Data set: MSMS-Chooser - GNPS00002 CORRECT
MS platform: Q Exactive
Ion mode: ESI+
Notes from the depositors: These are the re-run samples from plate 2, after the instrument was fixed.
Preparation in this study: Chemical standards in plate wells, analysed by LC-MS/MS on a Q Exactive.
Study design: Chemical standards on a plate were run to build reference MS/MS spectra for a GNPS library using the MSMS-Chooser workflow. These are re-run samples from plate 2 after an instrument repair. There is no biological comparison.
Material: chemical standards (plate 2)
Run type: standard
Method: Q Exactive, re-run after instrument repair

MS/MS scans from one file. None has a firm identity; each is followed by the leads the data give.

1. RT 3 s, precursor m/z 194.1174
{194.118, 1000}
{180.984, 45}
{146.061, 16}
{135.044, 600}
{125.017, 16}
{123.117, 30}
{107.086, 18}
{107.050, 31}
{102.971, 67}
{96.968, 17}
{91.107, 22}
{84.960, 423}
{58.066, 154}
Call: [M]+ of C11H16NO2; best candidate, uncertain: (4-carboxyphenyl)methyl-trimethylazanium, C[N+](C)(C)Cc1ccc(C(=O)O)cc1. Confidence 0.52.
Peak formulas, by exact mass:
58.066 C3H8N+ (C8H8O2 lost)
107.050 C7H7O+ (C4H9NO lost)
123.117 C9H15+ (C2HNO2 lost)
135.044 C8H7O2+ (C3H9N lost)
194.118 precursor
Ranked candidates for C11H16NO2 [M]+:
(4-carboxyphenyl)methyl-trimethylazanium, C[N+](C)(C)Cc1ccc(C(=O)O)cc1: 0.52
(3-carboxyphenyl)methyl-trimethylazanium, C[N+](C)(C)Cc1cccc(C(=O)O)c1: 0.05
something else: 0.43

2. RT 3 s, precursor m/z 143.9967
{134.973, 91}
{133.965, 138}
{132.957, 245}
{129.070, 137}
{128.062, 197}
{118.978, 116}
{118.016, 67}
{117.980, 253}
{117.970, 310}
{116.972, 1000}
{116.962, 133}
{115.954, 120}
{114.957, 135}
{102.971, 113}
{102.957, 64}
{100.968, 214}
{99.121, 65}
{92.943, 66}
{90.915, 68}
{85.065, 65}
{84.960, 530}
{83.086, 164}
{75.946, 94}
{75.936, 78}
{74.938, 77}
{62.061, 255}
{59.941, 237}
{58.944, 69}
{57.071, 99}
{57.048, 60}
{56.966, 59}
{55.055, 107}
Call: Likely inorganic or metal-containing ion. Confidence 0.65.

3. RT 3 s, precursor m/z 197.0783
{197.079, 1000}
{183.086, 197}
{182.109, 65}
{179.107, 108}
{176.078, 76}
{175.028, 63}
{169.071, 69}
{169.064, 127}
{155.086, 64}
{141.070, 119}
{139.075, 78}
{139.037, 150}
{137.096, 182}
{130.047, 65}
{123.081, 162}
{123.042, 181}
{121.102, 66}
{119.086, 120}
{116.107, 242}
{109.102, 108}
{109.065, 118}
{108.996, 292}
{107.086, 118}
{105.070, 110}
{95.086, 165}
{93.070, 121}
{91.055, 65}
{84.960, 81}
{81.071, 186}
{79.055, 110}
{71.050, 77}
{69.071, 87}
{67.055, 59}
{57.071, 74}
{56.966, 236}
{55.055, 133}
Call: Ion formula probably C8H14NaO4+. This spectrum alone may not be enough to confirm it.

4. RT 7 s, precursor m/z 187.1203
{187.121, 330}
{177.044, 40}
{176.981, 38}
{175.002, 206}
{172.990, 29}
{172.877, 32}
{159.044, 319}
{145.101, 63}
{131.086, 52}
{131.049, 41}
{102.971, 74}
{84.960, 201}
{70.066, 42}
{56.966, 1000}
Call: Composition C10H16N2Na+; not identified further. This ion alone may not settle the call. Some main peaks are unassigned, so the spectrum may be mixed.

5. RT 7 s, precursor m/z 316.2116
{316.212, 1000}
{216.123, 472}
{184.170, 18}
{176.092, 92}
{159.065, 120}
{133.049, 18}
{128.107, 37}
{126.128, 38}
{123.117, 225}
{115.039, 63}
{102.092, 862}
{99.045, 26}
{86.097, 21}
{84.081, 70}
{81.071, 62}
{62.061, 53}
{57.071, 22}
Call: [M+H]+ of C16H29NO5; best candidate, uncertain: COC(=O)CCC(=O)OCCN1C(C)(C)CC(O)CC1(C)C. Confidence 0.61.
Peak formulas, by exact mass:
62.061 C2H8NO+
81.071 C6H9+
84.081 C5H10N+
102.092 C5H12NO+
115.039 C5H7O3+
123.117 C9H15+ (C7H15NO5 lost)
126.128 C8H16N+ (C8H14O5 lost)
128.107 C7H14NO+ (C9H16O4 lost)
159.065 C7H11O4+ (C9H19NO lost)
176.092 C7H14NO4+ (C9H16O lost)
216.123 C10H18NO4+ (C6H12O lost)
316.212 precursor
Ranked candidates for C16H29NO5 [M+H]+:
COC(=O)CCC(=O)OCCN1C(C)(C)CC(O)CC1(C)C: 0.61
C=C(CC(=O)OC)OOCCN1C(C)(C)CC(O)CC1(C)C: 0.07
COC(=O)CCC(=O)OCCN1C(C)(C)CCC(O)C1(C)C: 0.05
something else: 0.27

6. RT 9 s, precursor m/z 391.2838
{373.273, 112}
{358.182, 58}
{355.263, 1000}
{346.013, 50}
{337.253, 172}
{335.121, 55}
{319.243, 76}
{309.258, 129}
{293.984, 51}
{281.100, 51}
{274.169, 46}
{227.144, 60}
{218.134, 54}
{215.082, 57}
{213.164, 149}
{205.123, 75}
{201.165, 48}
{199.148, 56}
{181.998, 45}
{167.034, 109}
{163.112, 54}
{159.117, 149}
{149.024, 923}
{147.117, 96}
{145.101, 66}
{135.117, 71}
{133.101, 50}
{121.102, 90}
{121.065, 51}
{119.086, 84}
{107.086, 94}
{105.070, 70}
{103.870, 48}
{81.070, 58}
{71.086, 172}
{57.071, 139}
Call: Composition C24H39O4+; not identified further. Class: Steroids and steroid derivatives. Confidence 1.00.
Peak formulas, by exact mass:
57.071 C4H9+
71.086 C5H11+
81.070 C6H9+
105.070 C8H9+
107.086 C8H11+
119.086 C9H11+
121.065 C8H9O+
121.102 C9H13+
133.101 C10H13+
135.117 C10H15+
145.101 C11H13+
147.117 C11H15+
149.024 C8H5O3+
159.117 C12H15+
163.112 C11H15O+
167.034 C8H7O4+
199.148 C15H19+ (C9H20O4 lost)
201.165 C15H21+ (C9H18O4 lost)
205.123 C13H17O2+ (C11H22O2 lost)
213.164 C16H21+ (C8H18O4 lost)
319.243 C24H31+ (H8O4 lost)
337.253 C24H33O+ (3 H2O lost)
Ranked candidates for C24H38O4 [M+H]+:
3alpha,12beta-Dihydroxy-5beta-chol-9(11)-en-24-oic Acid, CC(CCC(=O)O)C1CCC2C3CCC4CC(O)CCC4(C)C3=CC(O)C12C: 0.15
3beta-Hydroxy-11-oxo-5beta-cholan-24-oic Acid, CC(CCC(=O)O)C1CCC2C3CCC4CC(O)CCC4(C)C3C(=O)CC12C: 0.11
7alpha-hydroxy-3-oxo-5beta-cholan-24-oate, CC(CCC(=O)O)C1CCC2C3C(O)CC4CC(=O)CCC4(C)C3CCC12C: 0.09
CC(CCC(=O)O)C1CCC2C3CC(=O)C4CC(O)CCC4(C)C3CCC12C: 0.07
something else: 0.58

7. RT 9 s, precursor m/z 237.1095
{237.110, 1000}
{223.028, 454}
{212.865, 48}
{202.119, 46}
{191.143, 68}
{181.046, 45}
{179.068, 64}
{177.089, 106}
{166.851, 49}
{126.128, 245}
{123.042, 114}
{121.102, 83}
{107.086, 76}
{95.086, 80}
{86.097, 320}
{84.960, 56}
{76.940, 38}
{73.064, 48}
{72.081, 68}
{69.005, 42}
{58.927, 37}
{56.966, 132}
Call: Precursor loses C2H4O2 to 177.089. Small ions: 121.102 C9H13+, 107.086 C8H11+, 95.086 C7H11+, 72.081 C4H10N+.

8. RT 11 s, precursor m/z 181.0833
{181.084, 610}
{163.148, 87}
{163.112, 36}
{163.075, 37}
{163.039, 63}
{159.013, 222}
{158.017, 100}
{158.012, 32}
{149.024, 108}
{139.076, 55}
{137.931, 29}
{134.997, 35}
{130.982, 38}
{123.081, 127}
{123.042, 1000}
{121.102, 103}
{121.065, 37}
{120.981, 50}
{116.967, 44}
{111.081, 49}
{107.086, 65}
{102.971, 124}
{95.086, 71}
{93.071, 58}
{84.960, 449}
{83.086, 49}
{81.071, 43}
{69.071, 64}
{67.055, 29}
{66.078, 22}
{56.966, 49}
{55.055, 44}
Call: Ion formula probably C8H14NaO3+. Confidence 0.87.
Peak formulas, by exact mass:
55.055 C4H7+ (C4H7NaO3 lost)
69.071 C5H9+ (C3H5NaO3 lost)
81.071 C6H9+ (C2H5NaO3 lost)
83.086 C6H11+ (C2H3NaO3 lost)
93.071 C7H9+ (CH5NaO3 lost)
95.086 C7H11+ (CH3NaO3 lost)
107.086 C8H11+ (H3NaO3 lost)
111.081 C7H11O+ (CH3NaO2 lost)
123.042 C5H8NaO2+ (C3H6O lost)
123.081 C8H11O+ (H3NaO2 lost)
139.076 C8H11O2+ (H3NaO lost)
181.084 precursor
Ranked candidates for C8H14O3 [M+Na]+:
1-hydroxypropyl 2-methylbut-2-enoate, CC=C(C)C(=O)OC(O)CC: 0.27
4-hydroxy-4-methylheptane-2,6-dione, CC(=O)CC(C)(O)CC(C)=O: 0.09
1-hydroxypropyl 3-methylbut-2-enoate, CCC(O)OC(=O)C=C(C)C: 0.07
6-hydroxy-6-methylheptane-2,4-dione, CC(=O)CC(=O)CC(C)(C)O: 0.06
something else: 0.51
